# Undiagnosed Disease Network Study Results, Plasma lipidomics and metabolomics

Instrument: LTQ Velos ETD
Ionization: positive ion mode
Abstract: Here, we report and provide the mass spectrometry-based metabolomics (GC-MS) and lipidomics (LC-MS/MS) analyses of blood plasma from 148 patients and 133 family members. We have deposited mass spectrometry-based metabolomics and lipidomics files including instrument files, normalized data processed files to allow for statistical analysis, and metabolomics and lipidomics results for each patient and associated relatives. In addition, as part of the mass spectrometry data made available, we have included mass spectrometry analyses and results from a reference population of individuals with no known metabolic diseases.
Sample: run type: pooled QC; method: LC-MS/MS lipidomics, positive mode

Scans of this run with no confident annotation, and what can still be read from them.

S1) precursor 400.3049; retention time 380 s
{98.9836, 74} | {119.9019, 67} | {121.0647, 251} "C8H9O+" | {133.0862, 191} | {143.0093, 100} | {165.0904, 331} "C10H13O2+" | {199.0727, 689} | {200.0767, 328} | {200.8792, 62} | {209.1177, 84} "C12H17O3+" | {216.1002, 70} | {271.1531, 999} "C14H23O5+ (*c1ccc(OCCOCCOCCOCCO)cc1)" | {300.1695, 84} | {311.2953, 123} | {317.0193, 63} | {318.8061, 66} | {340.2549, 101} | {385.0122, 69}
Assignment: [M+NH4]+ of C22H38O5, probably Triton X-45(n=4), CC(C)(C)CC(C)(C)c1ccc(OCCOCCOCCOCCO)cc1.
Chance of each structure for C22H38O5 [M+NH4]+: Triton X-45(n=4), CC(C)(C)CC(C)(C)c1ccc(OCCOCCOCCOCCO)cc1: 0.70 | other: 0.30

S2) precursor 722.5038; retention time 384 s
{117.0907, 35} | {121.0645, 170} "C8H9O+" | {131.0701, 84} "C6H11O3+" | {133.0857, 999} "C6H13O3+" | {147.0802, 151} "C10H11O+" | {149.0959, 82} "C10H13O+" | {163.1115, 58} "C11H15O+" | {165.0907, 186} "C10H13O2+" | {175.0962, 51} "C8H15O4+" | {177.1118, 209} "C8H17O4+" | {191.1065, 55} "C12H15O2+" | {193.1220, 37} | {209.1171, 70} "C12H17O3+" | {247.2052, 634} "C17H27O+" | {273.2209, 85} "C19H29O+" | {289.2523, 40} | {291.2312, 799} "C19H31O2+" | {335.2568, 37}
Assignment: Tentatively CCCCCCCCCc1ccc(OCCOCCOCCOCCOCCOCCOCCOCCOCCOCCOCCO)cc1 or a related isomer (C37H68O12, [M+NH4]+).
Chance of each structure for C37H68O12 [M+NH4]+: CCCCCCCCCc1ccc(OCCOCCOCCOCCOCCOCCOCCOCCOCCOCCOCCO)cc1: 0.39 | CCCCCCC(C)(C)c1ccc(OCCOCCOCCOCCOCCOCCOCCOCCOCCOCCOCCO)cc1: 0.05 | CCC(C)CCC(CC)c1ccc(OCCOCCOCCOCCOCCOCCOCCOCCOCCOCCOCCO)cc1: 0.05 | CCCCCC(C)(CC)c1ccc(OCCOCCOCCOCCOCCOCCOCCOCCOCCOCCOCCO)cc1: 0.04 | other: 0.47

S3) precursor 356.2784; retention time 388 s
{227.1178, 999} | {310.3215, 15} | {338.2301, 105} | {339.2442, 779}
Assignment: Tentative composition C20H38NO4+. A better scan would help confirm this. Some main peaks are unassigned, so the spectrum may be mixed.

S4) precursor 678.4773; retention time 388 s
{121.0646, 197} "C8H9O+" | {131.0701, 77} "C6H11O3+" | {133.0859, 999} "C6H13O3+" | {147.0804, 128} "C10H11O+" | {149.0959, 67} "C10H13O+" | {163.1116, 42} "C11H15O+" | {165.0909, 226} "C10H13O2+" | {175.0966, 41} "C8H15O4+" | {177.1120, 234} "C8H17O4+" | {191.1065, 57} "C12H15O2+" | {193.1222, 40} | {209.1170, 83} "C12H17O3+" | {221.1390, 30} | {247.2055, 559} "C17H27O+" | {273.2210, 72} "C19H29O+" | {289.2525, 40} "C20H33O+" | {291.2315, 789} "C19H31O2+" | {335.2577, 44} "C21H35O3+"
Assignment: Tentatively CCCCCCCCCc1ccc(OCCOCCOCCOCCOCCOCCOCCOCCOCCOCCO)cc1 or a related isomer (C35H64O11, [M+NH4]+).
Chance of each structure for C35H64O11 [M+NH4]+: CCCCCCCCCc1ccc(OCCOCCOCCOCCOCCOCCOCCOCCOCCOCCO)cc1: 0.34 | CC(C)CC(C)CC(C)c1ccc(OCCOCCOCCOCCOCCOCCOCCOCCOCCOCCO)cc1: 0.06 | CCC(C)CCC(CC)c1ccc(OCCOCCOCCOCCOCCOCCOCCOCCOCCOCCO)cc1: 0.06 | CCCCCCC(C)(C)c1ccc(OCCOCCOCCOCCOCCOCCOCCOCCOCCOCCO)cc1: 0.04 | CC(C)CCCCCCc1ccc(OCCOCCOCCOCCOCCOCCOCCOCCOCCOCCO)cc1: 0.03 | other: 0.47

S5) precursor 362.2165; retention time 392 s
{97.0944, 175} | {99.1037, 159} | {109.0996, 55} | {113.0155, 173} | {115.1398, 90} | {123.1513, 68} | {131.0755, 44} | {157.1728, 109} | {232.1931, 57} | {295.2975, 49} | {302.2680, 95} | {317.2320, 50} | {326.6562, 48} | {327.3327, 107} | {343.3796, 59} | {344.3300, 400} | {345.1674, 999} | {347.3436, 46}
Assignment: The ion is C17H32NO7+. A better scan would help confirm this.

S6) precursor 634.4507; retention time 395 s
{121.0646, 235} "C8H9O+" | {131.0700, 67} "C6H11O3+" | {133.0858, 999} "C6H13O3+" | {147.0802, 147} "C10H11O+" | {149.0961, 62} "C10H13O+" | {163.1114, 45} "C11H15O+" | {165.0908, 288} "C10H13O2+" | {177.1120, 257} "C8H17O4+" | {191.1067, 52} "C12H15O2+" | {193.1219, 33} | {209.1169, 123} "C12H17O3+" | {221.1388, 38} | {247.2053, 556} "C17H27O+" | {273.2212, 76} "C19H29O+" | {289.2526, 35} | {291.2314, 816} "C19H31O2+" | {335.2570, 49} "C21H35O3+" | {395.1461, 32}
Assignment: [M+NH4]+ of C33H60O10; best candidate, uncertain: Nonoxynol-9, CCCCCCCCCc1ccc(OCCOCCOCCOCCOCCOCCOCCOCCOCCO)cc1.
Chance of each structure for C33H60O10 [M+NH4]+: Nonoxynol-9, CCCCCCCCCc1ccc(OCCOCCOCCOCCOCCOCCOCCOCCOCCO)cc1: 0.52 | CCC(C)CCC(CC)c1ccc(OCCOCCOCCOCCOCCOCCOCCOCCOCCO)cc1: 0.07 | CCC(C)CC(C)(CC)c1ccc(OCCOCCOCCOCCOCCOCCOCCOCCOCCO)cc1: 0.06 | CCCCCCC(C)(C)c1ccc(OCCOCCOCCOCCOCCOCCOCCOCCOCCO)cc1: 0.05 | other: 0.30

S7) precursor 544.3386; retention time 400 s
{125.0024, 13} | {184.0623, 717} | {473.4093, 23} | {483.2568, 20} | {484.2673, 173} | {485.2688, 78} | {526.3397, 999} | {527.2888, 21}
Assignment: The ion is C28H51NO7P+. A better scan would help confirm this. Some main peaks are unassigned, so the spectrum may be mixed.

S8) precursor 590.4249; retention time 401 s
{104.1067, 457} | {121.0646, 238} "C8H9O+" | {133.0858, 767} | {146.9817, 81} | {147.0803, 106} "C10H11O+" | {149.0963, 47} "C10H13O+" | {165.0908, 331} "C10H13O2+" | {177.1120, 181} | {191.1063, 40} | {209.1169, 124} "C12H17O3+" | {247.2054, 370} "C17H27O+" | {273.2210, 39} | {291.2315, 649} "C19H31O2+" | {335.2580, 39} | {351.1207, 54} | {352.1235, 42} | {447.2592, 42} "C22H39O9+" | {531.2476, 999}
Assignment: The ion is C31H60NO9+.
